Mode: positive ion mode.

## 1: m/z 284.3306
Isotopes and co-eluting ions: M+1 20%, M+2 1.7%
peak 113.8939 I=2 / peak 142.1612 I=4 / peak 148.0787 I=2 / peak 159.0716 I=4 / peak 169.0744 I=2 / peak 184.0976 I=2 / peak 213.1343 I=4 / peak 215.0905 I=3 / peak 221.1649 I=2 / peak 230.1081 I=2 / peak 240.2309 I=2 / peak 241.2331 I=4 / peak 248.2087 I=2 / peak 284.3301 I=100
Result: No formula scored well. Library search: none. Retention time: 5.3 min. Energy setting: 15.

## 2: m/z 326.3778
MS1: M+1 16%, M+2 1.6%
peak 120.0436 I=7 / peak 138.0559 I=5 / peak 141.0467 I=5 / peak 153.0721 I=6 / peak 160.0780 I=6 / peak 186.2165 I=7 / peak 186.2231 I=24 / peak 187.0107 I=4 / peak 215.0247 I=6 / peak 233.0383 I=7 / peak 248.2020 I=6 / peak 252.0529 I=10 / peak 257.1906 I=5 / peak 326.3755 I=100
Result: No formula scored well. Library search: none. Retention time: 4.8 min. Energy setting: 15.

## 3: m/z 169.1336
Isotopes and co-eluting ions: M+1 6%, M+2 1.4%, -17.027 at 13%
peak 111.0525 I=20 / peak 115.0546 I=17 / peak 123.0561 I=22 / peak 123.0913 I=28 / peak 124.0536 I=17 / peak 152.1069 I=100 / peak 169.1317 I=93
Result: Mass differences fit NH3 to 152.1069, C2H6O to 123.0913. Candidate ion formulas, none certain: C9H17N2O+ (score 0.87, explains 47%). Under C9H17N2O+: fragment formulas: 152.1069 C9H14NO+, 123.0913 C7H11N2+. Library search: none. Retention time: 4.7 min. Energy setting: 15.

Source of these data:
MS platform: Waters SYNAPT G2-S
